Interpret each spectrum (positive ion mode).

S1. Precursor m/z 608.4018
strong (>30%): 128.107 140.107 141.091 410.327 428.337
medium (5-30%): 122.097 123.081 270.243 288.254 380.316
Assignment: Precursor loses C6H12O6 to 428.337. Fragments with one fitting formula: 140.107 C8H14NO+, 128.107 C7H14NO+, 123.081 C8H11O+, 122.097 C8H12N+. Retention 362 s.

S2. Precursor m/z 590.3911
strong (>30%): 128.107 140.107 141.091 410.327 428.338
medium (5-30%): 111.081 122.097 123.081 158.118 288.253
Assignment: Precursor loses C6H10O5 to 428.338, C6H12O6 to 410.327. Ranked ion formulas (unconfirmed): C30H56NO10+ (score 0.59, explains 91%). Assuming C30H56NO10+: assigned ions: 428.338 C24H46NO5+, 410.327 C24H44NO4+, 288.253 C16H34NO3+, 158.118 C8H16NO2+, 141.091 C8H13O2+, 123.081 C8H11O+, 111.081 C7H11O+. Retention 362 s.

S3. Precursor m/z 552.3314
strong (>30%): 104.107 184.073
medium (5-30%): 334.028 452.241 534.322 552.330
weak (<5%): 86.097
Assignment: A weak lead: LPC 18:2;O2, C26H50NO9P, [M+H]+. Confidence 0.89. Retention 372 s.
Fragment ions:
  552.330 = C26H51NO9P+ (precursor)
  534.322 = C26H49NO8P+ (loss of H2O)
  452.241 = C20H39NO8P+
  184.073 = C5H15NO4P+
  104.107 = C5H14NO+
  86.097 = C5H12N+

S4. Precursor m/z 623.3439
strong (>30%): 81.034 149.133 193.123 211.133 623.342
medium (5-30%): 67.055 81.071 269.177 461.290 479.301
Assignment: Ion formula probably C33H51O11+. Confidence 0.78. Retention 372 s.
Fragment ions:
  623.342 = C33H51O11+ (precursor)
  479.301 = C27H43O7+
  461.290 = C27H41O6+
  211.133 = C12H19O3+
  193.123 = C12H17O2+
  149.133 = C11H17+
  81.071 = C6H9+
  81.034 = C5H5O+
  67.055 = C5H7+

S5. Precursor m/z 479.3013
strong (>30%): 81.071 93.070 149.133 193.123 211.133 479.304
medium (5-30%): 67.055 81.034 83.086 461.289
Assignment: Ranked ion formulas (unconfirmed): C27H43O7+ (score 0.88, explains 100%); C28H39N4O3+ (score 0.10, explains 95%). Assuming C27H43O7+: assigned ions: 461.289 C27H41O6+, 211.133 C12H19O3+, 193.123 C12H17O2+, 149.133 C11H17+, 93.070 C7H9+, 83.086 C6H11+, 81.071 C6H9+, 81.034 C5H5O+, 67.055 C5H7+. Retention 373 s.

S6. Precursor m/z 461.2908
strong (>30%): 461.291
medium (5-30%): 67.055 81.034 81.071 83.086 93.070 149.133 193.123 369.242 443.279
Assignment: Ion formula probably C27H41O6+. Confidence 0.81. Retention 373 s.
Fragment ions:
  461.291 = C27H41O6+ (precursor)
  443.279 = C27H39O5+ (loss of H2O)
  369.242 = C24H33O3+ (loss of C3H8O3)
  193.123 = C12H17O2+
  149.133 = C11H17+
  93.070 = C7H9+
  83.086 = C6H11+
  81.071 = C6H9+
  81.034 = C5H5O+
  67.055 = C5H7+

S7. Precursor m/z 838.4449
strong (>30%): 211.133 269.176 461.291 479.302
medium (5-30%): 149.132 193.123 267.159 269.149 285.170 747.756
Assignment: Ion formula probably C39H68NO18+. Confidence 0.68. Retention 373 s.
Fragment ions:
  479.302 = C27H43O7+
  461.291 = C27H41O6+
  285.170 = C15H25O5+
  269.176 = C15H25O4+
  267.159 = C15H23O4+
  211.133 = C12H19O3+
  193.123 = C12H17O2+
  149.132 = C11H17+

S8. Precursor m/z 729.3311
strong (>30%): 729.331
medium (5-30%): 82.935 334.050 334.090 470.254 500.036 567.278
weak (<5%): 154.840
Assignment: Ion formula probably C33H54NaO16+. Another ion of the same compound would help confirm this. Confidence 0.71. Retention 374 s.
Fragment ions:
  729.331 = C33H54NaO16+ (precursor)
  567.278 = C27H44NaO11+
  334.090 = C13H18O10+•

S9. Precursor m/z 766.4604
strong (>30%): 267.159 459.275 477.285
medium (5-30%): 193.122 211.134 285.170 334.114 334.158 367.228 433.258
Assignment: C37H68NO15+; most likely C37H64O15 as [M+NH4]+. No structure assigned. Another ion of the same compound would help confirm this. Confidence 0.71. Retention 406 s.
Fragment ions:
  367.228 = C24H31O3+
  334.158 = C25H20N+
  334.114 = C13H20NO9+
  285.170 = C15H25O5+
  267.159 = C15H23O4+
  211.134 = C12H19O3+
  193.122 = C12H17O2+

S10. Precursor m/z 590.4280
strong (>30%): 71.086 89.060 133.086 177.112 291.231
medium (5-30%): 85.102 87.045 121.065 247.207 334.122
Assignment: Tentatively CCCCCCCCCc1ccc(OCCOCCOCCOCCOCCOCCOCCOCCO)cc1 or a related isomer (C31H56O9, [M+NH4]+). Likely class: Phenol ethers. Confidence 0.52. Retention 419 s.
Fragment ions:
  291.231 = C19H31O2+
  247.207 = C17H27O+
  121.065 = C8H9O+
  87.045 = C4H7O2+
  85.102 = C6H13+
  71.086 = C5H11+
Structure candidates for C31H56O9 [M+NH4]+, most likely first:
  CCCCCCCCCc1ccc(OCCOCCOCCOCCOCCOCCOCCOCCO)cc1 0.42
  CCCCCCC(C)(C)c1ccc(OCCOCCOCCOCCOCCOCCOCCOCCO)cc1 0.07
  CCC(C)CCC(CC)c1ccc(OCCOCCOCCOCCOCCOCCOCCOCCO)cc1 0.03
  not listed 0.48

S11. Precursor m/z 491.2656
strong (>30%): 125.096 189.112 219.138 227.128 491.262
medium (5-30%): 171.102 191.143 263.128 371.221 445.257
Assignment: Ion formula probably C27H39O8+. Confidence 0.77. Retention 422 s.
Fragment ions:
  491.262 = C27H39O8+ (precursor)
  445.257 = C26H37O6+ (loss of CH2O2)
  371.221 = C23H31O4+
  263.128 = C15H19O4+
  227.128 = C12H19O4+
  219.138 = C14H19O2+
  191.143 = C13H19O+
  189.112 = C9H17O4+
  171.102 = C9H15O3+
  125.096 = C8H13O+

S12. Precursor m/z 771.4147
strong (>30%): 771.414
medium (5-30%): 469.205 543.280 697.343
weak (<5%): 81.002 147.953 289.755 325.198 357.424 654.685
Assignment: C37H64NaO15+; most likely C37H64O15 as [M+Na]+. No structure assigned. Confidence 0.75. Retention 429 s.
Fragment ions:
  771.414 = C37H64NaO15+ (precursor)
  697.343 = C33H54NaO14+ (loss of C4H10O)
  325.198 = C16H30NaO5+

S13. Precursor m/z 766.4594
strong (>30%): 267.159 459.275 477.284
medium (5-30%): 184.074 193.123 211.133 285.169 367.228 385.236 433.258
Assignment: C37H68NO15+; most likely C37H64O15 as [M+NH4]+. No structure assigned. Another ion of the same compound would help confirm this. Confidence 0.72. Retention 429 s.
Fragment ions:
  385.236 = C24H33O4+
  367.228 = C24H31O3+
  285.169 = C15H25O5+
  267.159 = C15H23O4+
  211.133 = C12H19O3+
  193.123 = C12H17O2+
  184.074 = C9H12O4+•

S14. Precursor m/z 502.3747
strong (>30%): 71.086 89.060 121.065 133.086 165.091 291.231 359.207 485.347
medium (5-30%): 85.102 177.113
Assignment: Tentatively CCCCCCCCCc1ccc(OCCOCCOCCOCCOCCOCCO)cc1 or a related isomer (C27H48O7, [M+NH4]+). Likely class: Benzene and substituted derivatives. Confidence 0.51. Retention 439 s.
Fragment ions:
  485.347 = C27H49O7+ (loss of NH3)
  359.207 = C18H31O7+
  165.091 = C10H13O2+
  121.065 = C8H9O+
  85.102 = C6H13+
  71.086 = C5H11+
Structure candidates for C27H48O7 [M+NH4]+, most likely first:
  CCCCCCC(C)(C)c1ccc(OCCOCCOCCOCCOCCOCCO)cc1 0.21
  CCCCCCCCCc1ccc(OCCOCCOCCOCCOCCOCCO)cc1 0.14
  not listed 0.65

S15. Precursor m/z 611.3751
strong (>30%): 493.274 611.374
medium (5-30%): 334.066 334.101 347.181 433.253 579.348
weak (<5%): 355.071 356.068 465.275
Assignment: Ion formula probably C31H56NaO10+. Another ion of the same compound would help confirm this. Retention 441 s.

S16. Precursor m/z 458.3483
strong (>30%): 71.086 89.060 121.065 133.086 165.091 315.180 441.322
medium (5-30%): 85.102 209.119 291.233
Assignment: Tentatively CCCCCCCCCc1ccc(OCCOCCOCCOCCOCCO)cc1 or a related isomer (C25H44O6, [M+NH4]+). Likely class: Benzene and substituted derivatives. Confidence 0.51. Retention 444 s.
Fragment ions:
  441.322 = C25H45O6+ (loss of NH3)
  315.180 = C16H27O6+
  165.091 = C10H13O2+
  121.065 = C8H9O+
  85.102 = C6H13+
  71.086 = C5H11+
Structure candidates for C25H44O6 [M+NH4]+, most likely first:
  CCCCCCC(C)(C)c1ccc(OCCOCCOCCOCCOCCO)cc1 0.28
  CCCCCCCCCc1ccc(OCCOCCOCCOCCOCCO)cc1 0.14
  not listed 0.58

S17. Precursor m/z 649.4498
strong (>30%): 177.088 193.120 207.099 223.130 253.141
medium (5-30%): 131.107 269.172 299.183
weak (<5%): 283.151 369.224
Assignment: Fragments with one fitting formula: 131.107 C7H15O2+. Ranked ion formulas (unconfirmed): C32H66NaO11+ (score 0.18, explains 97%). Retention 450 s.

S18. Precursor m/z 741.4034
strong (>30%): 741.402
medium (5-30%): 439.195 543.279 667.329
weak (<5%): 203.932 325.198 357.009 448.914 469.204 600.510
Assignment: Ranked ion formulas (unconfirmed): C36H62NaO14+ (score 0.34, explains 72%). Retention 455 s.

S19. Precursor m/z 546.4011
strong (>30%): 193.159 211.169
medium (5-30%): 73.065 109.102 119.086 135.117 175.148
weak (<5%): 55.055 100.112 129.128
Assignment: Ion formula probably C29H56NO8+. This scan alone may not settle the call. Confidence 0.72. Retention 456 s.
Fragment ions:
  211.169 = C13H23O2+
  193.159 = C13H21O+
  175.148 = C13H19+
  135.117 = C10H15+
  129.128 = C8H17O+
  119.086 = C9H11+
  109.102 = C8H13+
  73.065 = C4H9O+
  55.055 = C4H7+
Structure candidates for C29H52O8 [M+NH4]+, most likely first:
  CCCCCCCCCc1ccc(OCCOCCOCCOCCOCCOCCOCCO)cc1 0.24
  CCCCCCC(C)(C)c1ccc(OCCOCCOCCOCCOCCOCCOCCO)cc1 0.05
  not listed 0.71

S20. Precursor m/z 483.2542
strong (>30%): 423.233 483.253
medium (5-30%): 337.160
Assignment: Precursor loses C2H4O2 to 423.233. Ranked ion formulas (unconfirmed): C20H39N2O11+ (score 0.43, explains 100%). Retention 458 s.

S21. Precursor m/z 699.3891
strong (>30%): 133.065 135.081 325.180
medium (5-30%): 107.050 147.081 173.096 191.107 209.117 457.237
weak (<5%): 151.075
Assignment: Tentatively CCCCOCC(O)COc1ccc(C(C)(C)c2ccc(OCC(O)COc3ccc(C(C)(C)c4ccc(OCC5CO5)cc4)cc3)cc2)cc1 or a related isomer (C43H54O8, [M+H]+). Likely class: Benzene and substituted derivatives. Confidence 0.52. Retention 464 s.
Fragment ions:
  457.237 = C30H33O4+
  325.180 = C21H25O3+
  209.117 = C12H17O3+
  191.107 = C12H15O2+
  173.096 = C12H13O+
  151.075 = C9H11O2+
  147.081 = C10H11O+
  135.081 = C9H11O+
  133.065 = C9H9O+
  107.050 = C7H7O+
Structure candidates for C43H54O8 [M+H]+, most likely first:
  CCCCOCC(O)COc1ccc(C(C)(C)c2ccc(OCC(O)COc3ccc(C(C)(C)c4ccc(OCC5CO5)cc4)cc3)cc2)cc1 0.40
  CC(C)COCC(O)COc1ccc(C(C)(C)c2ccc(OCC(O)COc3ccc(C(C)(C)c4ccc(OCC5CO5)cc4)cc3)cc2)cc1 0.12
  not listed 0.48

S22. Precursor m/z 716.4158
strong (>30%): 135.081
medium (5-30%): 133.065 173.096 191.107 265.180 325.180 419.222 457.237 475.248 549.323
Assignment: Tentatively CCCCOCC(O)COc1ccc(C(C)(C)c2ccc(OCC(O)COc3ccc(C(C)(C)c4ccc(OCC5CO5)cc4)cc3)cc2)cc1 or a related isomer (C43H54O8, [M+NH4]+). Likely class: Benzene and substituted derivatives. Confidence 0.51. Retention 465 s.
Fragment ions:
  549.323 = C34H45O6+
  475.248 = C30H35O5+
  457.237 = C30H33O4+
  419.222 = C27H31O4+
  325.180 = C21H25O3+
  265.180 = C16H25O3+
  191.107 = C12H15O2+
  173.096 = C12H13O+
  135.081 = C9H11O+
  133.065 = C9H9O+
Structure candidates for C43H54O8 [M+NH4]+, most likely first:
  CCCCOCC(O)COc1ccc(C(C)(C)c2ccc(OCC(O)COc3ccc(C(C)(C)c4ccc(OCC5CO5)cc4)cc3)cc2)cc1 0.37
  CC(C)COCC(O)COc1ccc(C(C)(C)c2ccc(OCC(O)COc3ccc(C(C)(C)c4ccc(OCC5CO5)cc4)cc3)cc2)cc1 0.15
  not listed 0.48

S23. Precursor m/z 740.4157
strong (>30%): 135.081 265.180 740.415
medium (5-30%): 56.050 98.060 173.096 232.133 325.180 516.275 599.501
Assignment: Ion formula probably C45H58NO8+. Confidence 0.59. Retention 465 s.
Fragment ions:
  740.415 = C45H58NO8+ (precursor)
  516.275 = C32H38NO5+
  325.180 = C21H25O3+
  265.180 = C16H25O3+
  232.133 = C14H18NO2+
  173.096 = C12H13O+
  135.081 = C9H11O+
  98.060 = C5H8NO+
  56.050 = C3H6N+

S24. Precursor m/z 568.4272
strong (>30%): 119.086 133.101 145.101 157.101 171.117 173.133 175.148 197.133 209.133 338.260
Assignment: Fragments with one fitting formula: 173.133 C13H17+, 171.117 C13H15+, 157.101 C12H13+, 145.101 C11H13+, 133.101 C10H13+, 119.086 C9H11+. Ranked ion formulas (unconfirmed): C36H59NO2P+ (score 0.12, explains 100%). Retention 465 s.

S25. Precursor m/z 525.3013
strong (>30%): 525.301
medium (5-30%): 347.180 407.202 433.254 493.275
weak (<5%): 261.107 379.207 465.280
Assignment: Precursor loses CH4O to 493.275, C2H4O2 to 465.280. Ranked ion formulas (unconfirmed): C23H45N2O11+ (score 0.34, explains 97%); C35H41O4+ (score 0.19, explains 93%). Retention 476 s.

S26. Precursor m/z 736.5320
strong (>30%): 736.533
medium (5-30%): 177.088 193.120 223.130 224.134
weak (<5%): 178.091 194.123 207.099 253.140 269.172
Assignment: A weak lead: HexCer 34:2;O3, C40H75NO9, [M+Na]+. Another ion of the same compound would help confirm this. Confidence 0.59. Retention 481 s.
Fragment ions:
  736.533 = C40H75NNaO9+ (precursor)
  269.172 = C13H26NaO4+
  253.140 = C12H22NaO4+
  223.130 = C11H20NaO3+
  207.099 = C10H16NaO3+
  193.120 = C10H18NaO2+
  177.088 = C9H14NaO2+

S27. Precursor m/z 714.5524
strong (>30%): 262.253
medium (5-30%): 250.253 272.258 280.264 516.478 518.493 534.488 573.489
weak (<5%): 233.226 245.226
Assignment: A weak lead: HexCer 34:2;O3, C40H75NO9, [M+H]+. Confidence 0.63. Retention 482 s.
Fragment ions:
  573.489 = C37H65O4+
  534.488 = C34H64NO3+
  518.493 = C34H64NO2+
  516.478 = C34H62NO2+
  280.264 = C18H34NO+
  272.258 = C16H34NO2+
  262.253 = C18H32N+
  250.253 = C17H32N+
  245.226 = C18H29+
  233.226 = C17H29+

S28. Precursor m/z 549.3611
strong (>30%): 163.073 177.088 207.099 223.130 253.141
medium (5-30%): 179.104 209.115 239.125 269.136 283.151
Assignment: Ranked ion formulas (unconfirmed): C26H54NaO10+ (score 0.13, explains 95%). Retention 482 s.

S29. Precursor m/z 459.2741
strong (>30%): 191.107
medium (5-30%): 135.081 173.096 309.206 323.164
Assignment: [M+H]+ of C27H38O6, probably CCCCOCCOCC(O)COc1ccc(C(C)(C)c2ccc(OCC3CO3)cc2)cc1. Likely class: Benzene and substituted derivatives. Confidence 0.70. Retention 483 s.
Fragment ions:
  309.206 = C18H29O4+
  191.107 = C12H15O2+
  173.096 = C12H13O+
  135.081 = C9H11O+
Structure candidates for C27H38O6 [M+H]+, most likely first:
  CCCCOCCOCC(O)COc1ccc(C(C)(C)c2ccc(OCC3CO3)cc2)cc1 0.70
  not listed 0.30

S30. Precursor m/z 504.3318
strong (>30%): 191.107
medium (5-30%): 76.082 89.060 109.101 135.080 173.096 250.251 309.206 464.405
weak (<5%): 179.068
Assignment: Ion formula probably C29H46NO6+. Confidence 0.73. Retention 483 s.
Fragment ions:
  309.206 = C18H29O4+
  191.107 = C12H15O2+
  173.096 = C12H13O+
  135.080 = C9H11O+
  109.101 = C8H13+

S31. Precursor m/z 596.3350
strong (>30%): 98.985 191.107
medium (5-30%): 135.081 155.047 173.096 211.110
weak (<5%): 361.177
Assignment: C31H51NO8P+; most likely C31H47O8P as [M+NH4]+. No structure assigned. Confidence 0.75. Retention 484 s.
Fragment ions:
  361.177 = C17H30O6P+
  211.110 = C8H20O4P+
  191.107 = C12H15O2+
  173.096 = C12H13O+
  155.047 = C4H12O4P+
  135.081 = C9H11O+
  98.985 = H4O4P+

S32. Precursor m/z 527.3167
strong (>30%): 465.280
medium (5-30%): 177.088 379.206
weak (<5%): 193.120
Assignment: Ranked ion formulas (unconfirmed): C30H48NaO4S+ (score 0.15, explains 100%). Retention 485 s.

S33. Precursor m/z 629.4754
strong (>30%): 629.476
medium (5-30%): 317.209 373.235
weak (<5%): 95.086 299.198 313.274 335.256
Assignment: Ion formula probably C37H66NaO6+. Retention 487 s.
Fragment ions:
  629.476 = C37H66NaO6+ (precursor)
  373.235 = C21H34NaO4+
  335.256 = C19H36NaO3+
  317.209 = C18H30NaO3+
  313.274 = C19H37O3+
  299.198 = C18H28NaO2+
  95.086 = C7H11+

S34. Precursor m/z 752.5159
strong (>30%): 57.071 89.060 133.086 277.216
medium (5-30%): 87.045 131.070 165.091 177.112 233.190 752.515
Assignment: [M+NH4]+ of C38H70O13, probably CC(C)(C)CC(C)(C)c1ccc(OCCOCCOCCOCCOCCOCCOCCOCCOCCOCCOCCOCCO)cc1. Likely class: Benzene and substituted derivatives. Confidence 0.73. Retention 487 s.
Fragment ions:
  752.515 = C38H74NO13+ (precursor)
  277.216 = C18H29O2+
  233.190 = C16H25O+
  177.112 = C8H17O4+
  165.091 = C10H13O2+
  133.086 = C6H13O3+
  131.070 = C6H11O3+
  89.060 = C4H9O2+
  87.045 = C4H7O2+
  57.071 = C4H9+
Structure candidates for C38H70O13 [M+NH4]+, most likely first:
  CC(C)(C)CC(C)(C)c1ccc(OCCOCCOCCOCCOCCOCCOCCOCCOCCOCCOCCOCCO)cc1 0.73
  CCCCCCCCc1ccc(OCCOCCOCCOCCOCCOCCOCCOCCOCCOCCOCCOCCO)cc1 0.04
  not listed 0.23

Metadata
Organism or sample type: Geranium maculatum
Acquired on: Orbitrap Fusion
Study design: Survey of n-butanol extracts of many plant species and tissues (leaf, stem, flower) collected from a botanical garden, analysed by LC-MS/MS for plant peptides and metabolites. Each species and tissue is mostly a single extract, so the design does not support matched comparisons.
Setting: botanical garden, adult live plants
Material: leaf
Title: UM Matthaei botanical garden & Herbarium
Tags: Plant peptides
Accession: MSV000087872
